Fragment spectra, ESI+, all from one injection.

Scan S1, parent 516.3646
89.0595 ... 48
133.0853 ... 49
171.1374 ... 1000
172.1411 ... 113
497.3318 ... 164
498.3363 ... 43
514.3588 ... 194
Ranked ion formulas (unconfirmed): C26H50N3O7+ (score 0.16, explains 55%). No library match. Retention 5.0 min.

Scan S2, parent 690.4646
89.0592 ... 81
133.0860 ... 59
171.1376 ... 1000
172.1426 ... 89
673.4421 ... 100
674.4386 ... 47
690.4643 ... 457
Likely CCCCCCCC(=O)OCCOCCOCCOCCOCCOCCOCCOCCOCCOCCOCCOCCO (C32H64O14, [M+NH4]+). Retention 5.0 min.
Ranked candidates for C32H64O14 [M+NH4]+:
78% CCCCCCCC(=O)OCCOCCOCCOCCOCCOCCOCCOCCOCCOCCOCCOCCO
22% not listed
Fragment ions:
89.0592 = C4H9O2+ (piece *CCOCCO)
133.0860 = C6H13O3+ (piece *CCOCCOCCO)
171.1376 = C10H19O2+ (piece *CCOC(=O)CCCCCCC)
690.4643 = precursor

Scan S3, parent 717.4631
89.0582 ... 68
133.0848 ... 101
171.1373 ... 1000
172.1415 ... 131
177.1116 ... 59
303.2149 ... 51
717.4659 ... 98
Likely CCCCCCCC(=O)OCCOCCOCCOCCOCCOCCOCCOCCOCCOCCOCCOCCOCCO (C34H68O15, [M+H]+). Class: Fatty Acyls. Retention 5.0 min.
Ranked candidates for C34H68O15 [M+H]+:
74% CCCCCCCC(=O)OCCOCCOCCOCCOCCOCCOCCOCCOCCOCCOCCOCCOCCO
26% not listed
Fragment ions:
133.0848 = C6H13O3+ (piece *CCOCCOCCO)
171.1373 = C10H19O2+ (piece *CCOC(=O)CCCCCCC)
177.1116 = C8H17O4+ (piece *CCOCCOCCOCCO)
303.2149 = C16H31O5+ (piece *CCOCCOCCOCCOC(=O)CCCCCCC)
717.4659 = precursor

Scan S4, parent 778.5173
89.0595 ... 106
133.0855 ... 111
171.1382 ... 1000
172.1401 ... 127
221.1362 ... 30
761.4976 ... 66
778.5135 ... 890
Likely CCCCCCCC(=O)OCCOCCOCCOCCOCCOCCOCCOCCOCCOCCOCCOCCOCCOCCO (C36H72O16, [M+NH4]+). Retention 5.0 min.
Ranked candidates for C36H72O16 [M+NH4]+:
71% CCCCCCCC(=O)OCCOCCOCCOCCOCCOCCOCCOCCOCCOCCOCCOCCOCCOCCO
4% CCCCC(CC)C(=O)OCCOCCOCCOCCOCCOCCOCCOCCOCCOCCOCCOCCOCCOCCO
25% not listed
Fragment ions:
89.0595 = C4H9O2+ (piece *CCOCCO)
133.0855 = C6H13O3+ (piece *CCOCCOCCO)
171.1382 = C10H19O2+ (piece *CCOC(=O)CCCCCCC)
778.5135 = precursor

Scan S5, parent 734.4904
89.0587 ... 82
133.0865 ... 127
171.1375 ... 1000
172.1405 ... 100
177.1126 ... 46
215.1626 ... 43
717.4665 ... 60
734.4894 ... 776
Likely CCCCCCCC(=O)OCCOCCOCCOCCOCCOCCOCCOCCOCCOCCOCCOCCOCCO (C34H68O15, [M+NH4]+). Class: Fatty Acyls. Retention 5.0 min.
Ranked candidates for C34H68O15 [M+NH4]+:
74% CCCCCCCC(=O)OCCOCCOCCOCCOCCOCCOCCOCCOCCOCCOCCOCCOCCO
4% CCCCC(CC)C(=O)OCCOCCOCCOCCOCCOCCOCCOCCOCCOCCOCCOCCOCCO
22% not listed
Fragment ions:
89.0587 = C4H9O2+ (piece *CCOCCO)
133.0865 = C6H13O3+ (piece *CCOCCOCCO)
171.1375 = C10H19O2+ (piece *CCOC(=O)CCCCCCC)
177.1126 = C8H17O4+ (piece *CCOCCOCCOCCO)
215.1626 = C12H23O3+ (piece *CCOCCOC(=O)CCCCCCC)
734.4894 = precursor

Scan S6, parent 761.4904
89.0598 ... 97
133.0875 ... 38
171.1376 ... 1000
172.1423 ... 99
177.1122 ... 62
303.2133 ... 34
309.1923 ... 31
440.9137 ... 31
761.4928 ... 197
Tentative composition C36H73O16+. This scan alone may not settle the call. Retention 5.1 min.
Ranked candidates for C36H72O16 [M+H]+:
11% CCCCC(CC)C(=O)OCCOCCOCCOCCOCCOCCOCCOCCOCCOCCOCCOCCOCCOCCO
8% CCCCCCCC(=O)OCCOCCOCCOCCOCCOCCOCCOCCOCCOCCOCCOCCOCCOCCO
81% not listed
Fragment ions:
89.0598 = C4H9O2+
171.1376 = C10H19O2+
177.1122 = C8H17O4+
761.4928 = precursor

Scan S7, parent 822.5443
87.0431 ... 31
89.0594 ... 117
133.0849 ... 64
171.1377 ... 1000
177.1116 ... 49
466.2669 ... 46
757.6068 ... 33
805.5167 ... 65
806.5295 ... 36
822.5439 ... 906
Tentatively CCCCCCCC(=O)OCCOCCOCCOCCOCCOCCOCCOCCOCCOCCOCCOCCOCCOCCOCCO (C38H76O17, [M+NH4]+). Class: Fatty Acyls. Retention 5.1 min.
Ranked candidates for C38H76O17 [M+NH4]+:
70% CCCCCCCC(=O)OCCOCCOCCOCCOCCOCCOCCOCCOCCOCCOCCOCCOCCOCCOCCO
4% CCCCC(CC)C(=O)OCCOCCOCCOCCOCCOCCOCCOCCOCCOCCOCCOCCOCCOCCOCCO
26% not listed
Fragment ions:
89.0594 = C4H9O2+
133.0849 = C6H13O3+
171.1377 = C10H19O2+
177.1116 = C8H17O4+
805.5167 = C38H77O17+ loss of NH3
822.5439 = precursor

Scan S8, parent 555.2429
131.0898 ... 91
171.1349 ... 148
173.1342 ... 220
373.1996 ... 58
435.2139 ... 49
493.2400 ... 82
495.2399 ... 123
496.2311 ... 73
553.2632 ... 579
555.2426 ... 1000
Tentative composition C25H40NaO12+. This scan alone may not settle the call. Retention 5.1 min.

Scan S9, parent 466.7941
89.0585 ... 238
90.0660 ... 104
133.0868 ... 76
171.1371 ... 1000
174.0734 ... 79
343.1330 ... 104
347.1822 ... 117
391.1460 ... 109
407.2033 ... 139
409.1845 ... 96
Small ions: 89.0585 C4H9O2+. Formula: undetermined. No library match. Retention 5.1 min.

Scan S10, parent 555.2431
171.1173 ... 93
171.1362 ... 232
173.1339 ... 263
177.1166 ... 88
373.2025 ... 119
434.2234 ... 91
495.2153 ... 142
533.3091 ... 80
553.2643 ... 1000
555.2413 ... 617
Tentative composition C25H40NaO12+. This scan alone may not settle the call. Retention 5.1 min.

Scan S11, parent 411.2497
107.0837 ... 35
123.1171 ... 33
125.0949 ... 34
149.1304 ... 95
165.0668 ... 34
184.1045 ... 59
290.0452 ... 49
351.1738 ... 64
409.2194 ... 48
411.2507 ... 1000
Tentative composition C24H36NaO4+. This scan alone may not settle the call. Retention 5.1 min.

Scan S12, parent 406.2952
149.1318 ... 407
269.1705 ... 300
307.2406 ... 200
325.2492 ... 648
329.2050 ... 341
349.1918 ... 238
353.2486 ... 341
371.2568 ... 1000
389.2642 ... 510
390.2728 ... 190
Ion formula C24H40NO4+; adduct and structure open. Much of the strong signal is not assigned to this ion. Retention 5.1 min.

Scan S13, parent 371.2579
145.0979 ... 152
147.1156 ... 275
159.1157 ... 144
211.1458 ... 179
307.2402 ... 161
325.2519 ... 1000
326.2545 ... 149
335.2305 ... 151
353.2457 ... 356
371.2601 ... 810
Precursor loses H2O to 353.2457, CH2O2 to 325.2519, CH2O2 + H2O to 307.2402. Ranked ion formulas (unconfirmed): C24H35O3+ (score 0.93, explains 53%). If C24H35O3+: peaks explained: 353.2457 C24H33O2+, 325.2519 C23H33O+, 307.2402 C23H31+, 159.1157 C12H15+, 147.1156 C11H15+. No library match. Retention 5.1 min.

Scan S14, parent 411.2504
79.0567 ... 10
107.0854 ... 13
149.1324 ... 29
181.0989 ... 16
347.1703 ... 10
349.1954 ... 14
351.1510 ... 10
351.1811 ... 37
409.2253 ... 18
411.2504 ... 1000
Small ions: 149.1324 C11H17+, 107.0854 C8H11+. Formula: undetermined. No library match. Retention 5.1 min.

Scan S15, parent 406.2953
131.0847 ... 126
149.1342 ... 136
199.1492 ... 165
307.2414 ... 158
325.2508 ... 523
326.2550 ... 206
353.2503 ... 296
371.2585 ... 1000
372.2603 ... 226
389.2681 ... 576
Ion formula C24H40NO4+; adduct and structure open. This scan alone may not settle the call. Retention 5.1 min.
Fragment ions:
131.0847 = C10H11+
307.2414 = C23H31+ loss of CH9NO4
325.2508 = C23H33O+ loss of CH7NO3
371.2585 = C24H35O3+ loss of H2O + NH3
389.2681 = C24H37O4+ loss of NH3

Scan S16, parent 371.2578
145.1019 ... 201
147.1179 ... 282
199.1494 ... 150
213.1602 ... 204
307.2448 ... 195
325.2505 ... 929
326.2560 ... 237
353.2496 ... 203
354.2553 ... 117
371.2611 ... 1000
Precursor loses CH2O2 to 325.2505. Small ions: 145.1019 C11H13+. Formula: undetermined. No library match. Retention 5.1 min.

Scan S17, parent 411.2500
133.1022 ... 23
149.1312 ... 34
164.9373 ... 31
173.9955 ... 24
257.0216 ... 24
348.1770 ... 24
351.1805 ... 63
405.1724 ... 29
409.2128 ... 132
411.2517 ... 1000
Tentative composition C24H36NaO4+. This scan alone may not settle the call. Retention 5.1 min.

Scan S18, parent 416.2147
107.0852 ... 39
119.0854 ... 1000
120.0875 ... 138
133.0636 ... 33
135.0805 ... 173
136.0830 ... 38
Small ions: 135.0805 C9H11O+, 119.0854 C9H11+. Formula: undetermined. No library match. Retention 5.2 min.

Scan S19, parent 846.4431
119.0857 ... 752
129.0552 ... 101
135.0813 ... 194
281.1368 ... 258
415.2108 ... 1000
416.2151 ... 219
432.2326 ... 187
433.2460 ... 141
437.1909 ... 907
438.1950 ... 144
Small ions: 129.0552 C6H9O3+, 119.0857 C9H11+. Formula: undetermined. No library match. Retention 5.2 min.

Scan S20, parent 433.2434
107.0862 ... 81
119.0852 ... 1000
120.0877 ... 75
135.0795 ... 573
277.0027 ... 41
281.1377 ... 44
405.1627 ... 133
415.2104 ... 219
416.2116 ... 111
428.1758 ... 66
Small ions: 119.0852 C9H11+, 107.0862 C8H11+. Formula: undetermined. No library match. Retention 5.2 min.

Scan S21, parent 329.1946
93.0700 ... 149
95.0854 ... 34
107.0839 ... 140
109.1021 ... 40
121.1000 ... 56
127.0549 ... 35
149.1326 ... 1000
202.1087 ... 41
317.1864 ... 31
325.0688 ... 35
Likely formula C17H28O6 ([M+H]+, ion C17H29O6+). This scan alone may not settle the call. Retention 5.2 min.
Fragment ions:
93.0700 = C7H9+
121.1000 = C9H13+
149.1326 = C11H17+

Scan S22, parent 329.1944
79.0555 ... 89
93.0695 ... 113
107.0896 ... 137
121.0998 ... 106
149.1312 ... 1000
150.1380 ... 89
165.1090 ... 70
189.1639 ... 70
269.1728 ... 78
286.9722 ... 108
Ion formula C17H29O6+; adduct and structure open. This scan alone may not settle the call. Retention 5.2 min.
Fragment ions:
93.0695 = C7H9+
149.1312 = C11H17+
189.1639 = C14H21+
269.1728 = C15H25O4+ loss of C2H4O2

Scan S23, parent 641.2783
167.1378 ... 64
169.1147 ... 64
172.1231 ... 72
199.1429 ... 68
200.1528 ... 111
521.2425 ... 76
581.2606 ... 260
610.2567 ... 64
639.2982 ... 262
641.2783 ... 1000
Tentative composition C29H46NaO14+. This scan alone may not settle the call. Retention 5.3 min.

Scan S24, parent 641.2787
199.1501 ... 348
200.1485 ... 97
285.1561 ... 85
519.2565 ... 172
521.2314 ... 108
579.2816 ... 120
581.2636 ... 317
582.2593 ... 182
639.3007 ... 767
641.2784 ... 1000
Tentative composition C29H46NaO14+. This scan alone may not settle the call. Retention 5.3 min.

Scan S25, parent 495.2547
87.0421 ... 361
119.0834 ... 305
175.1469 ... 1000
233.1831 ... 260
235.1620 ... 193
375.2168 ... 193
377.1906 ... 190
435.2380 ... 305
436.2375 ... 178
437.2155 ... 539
Formula: undetermined. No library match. Retention 5.3 min.

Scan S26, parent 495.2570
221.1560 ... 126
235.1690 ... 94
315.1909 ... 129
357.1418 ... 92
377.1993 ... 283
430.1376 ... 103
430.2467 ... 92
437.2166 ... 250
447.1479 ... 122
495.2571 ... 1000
Tentative composition C24H40NaO9+. This scan alone may not settle the call. Retention 5.3 min.

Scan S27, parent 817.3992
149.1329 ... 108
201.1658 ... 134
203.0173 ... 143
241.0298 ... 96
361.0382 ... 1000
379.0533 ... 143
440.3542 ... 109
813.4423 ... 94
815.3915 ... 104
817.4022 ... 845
Likely formula C41H62O15 ([M+Na]+, ion C41H62NaO15+). Class: Prenol lipids. Retention 5.4 min.
Ranked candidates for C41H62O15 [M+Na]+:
43% Betavulgaroside IV, CC1(C)CCC2(C(=O)O)CCC3(C)C(=CCC4C5(C)CCC(OC6OC(C(=O)O)C(O)C(OC(OCC(=O)O)C(O)C(=O)O)C6O)C(C)(C)C5CCC43C)C2C1
57% not listed
Fragment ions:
149.1329 = C11H17+
203.0173 = C7H7O7+
817.4022 = precursor

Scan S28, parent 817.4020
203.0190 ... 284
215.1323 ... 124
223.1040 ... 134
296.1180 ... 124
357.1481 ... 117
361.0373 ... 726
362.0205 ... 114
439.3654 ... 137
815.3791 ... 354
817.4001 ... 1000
Tentative composition C41H62NaO15+. This scan alone may not settle the call. Retention 5.4 min.

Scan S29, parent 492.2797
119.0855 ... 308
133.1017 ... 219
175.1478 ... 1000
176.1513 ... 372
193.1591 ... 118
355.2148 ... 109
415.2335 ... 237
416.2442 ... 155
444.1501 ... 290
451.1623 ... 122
Likely formula C23H38O10 ([M+NH4]+, ion C23H42NO10+). This scan alone may not settle the call. Retention 5.4 min.
Fragment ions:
119.0855 = C9H11+
133.1017 = C10H13+
175.1478 = C13H19+
193.1591 = C13H21O+
355.2148 = C22H29NO3+•
415.2335 = C21H35O8+ loss of C2H7NO2

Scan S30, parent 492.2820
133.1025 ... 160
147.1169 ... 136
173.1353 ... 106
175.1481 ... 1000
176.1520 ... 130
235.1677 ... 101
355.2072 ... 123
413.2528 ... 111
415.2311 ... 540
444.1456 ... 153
Likely formula C23H38O10 ([M+NH4]+, ion C23H42NO10+). This scan alone may not settle the call. Retention 5.4 min.
Fragment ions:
147.1169 = C11H15+
175.1481 = C13H19+
235.1677 = C15H23O2+
413.2528 = C22H37O7+ loss of CH5NO3
415.2311 = C21H35O8+ loss of C2H7NO2

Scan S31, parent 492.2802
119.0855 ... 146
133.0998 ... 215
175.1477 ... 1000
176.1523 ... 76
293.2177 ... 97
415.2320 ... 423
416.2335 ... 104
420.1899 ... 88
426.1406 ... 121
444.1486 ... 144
Likely formula C23H38O10 ([M+NH4]+, ion C23H42NO10+). This scan alone may not settle the call. Retention 5.4 min.
Fragment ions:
119.0855 = C9H11+
175.1477 = C13H19+
415.2320 = C21H35O8+ loss of C2H7NO2

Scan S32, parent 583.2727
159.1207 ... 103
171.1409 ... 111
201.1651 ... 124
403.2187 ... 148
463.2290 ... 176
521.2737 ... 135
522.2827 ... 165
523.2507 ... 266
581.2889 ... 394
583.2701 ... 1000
Tentative composition C27H44NaO12+. Retention 5.5 min.
Fragment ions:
403.2187 = C16H35O11+
521.2737 = C26H42NaO9+ loss of CH2O3
523.2507 = C25H40NaO10+ loss of C2H4O2
583.2701 = precursor

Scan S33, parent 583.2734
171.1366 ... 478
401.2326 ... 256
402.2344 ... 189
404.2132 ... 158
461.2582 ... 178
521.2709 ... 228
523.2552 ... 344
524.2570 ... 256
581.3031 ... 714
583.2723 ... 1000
Tentative composition C27H44NaO12+. This scan alone may not settle the call. Retention 5.5 min.
Fragment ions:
171.1366 = C10H19O2+
401.2326 = C24H33O5+
402.2344 = C22H35NaO5+•
461.2582 = C19H41O12+
521.2709 = C26H42NaO9+ loss of CH2O3
523.2552 = C27H39O10+ loss of H5NaO2
524.2570 = C25H41NaO10+•
583.2723 = precursor

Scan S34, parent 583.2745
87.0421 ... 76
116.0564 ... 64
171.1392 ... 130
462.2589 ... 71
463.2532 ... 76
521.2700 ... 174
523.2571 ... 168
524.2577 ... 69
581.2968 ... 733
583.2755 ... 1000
Tentative composition C27H44NaO12+. This scan alone may not settle the call. Retention 5.5 min.

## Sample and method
Organism: Homo sapiens
MS platform: maXis impact HD
Preparation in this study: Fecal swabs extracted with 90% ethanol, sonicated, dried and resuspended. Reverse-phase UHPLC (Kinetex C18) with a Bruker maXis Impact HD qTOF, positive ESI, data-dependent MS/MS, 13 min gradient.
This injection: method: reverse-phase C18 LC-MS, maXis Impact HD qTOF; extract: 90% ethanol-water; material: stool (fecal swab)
Dataset: American Gut Phase 1 - Metabolomics
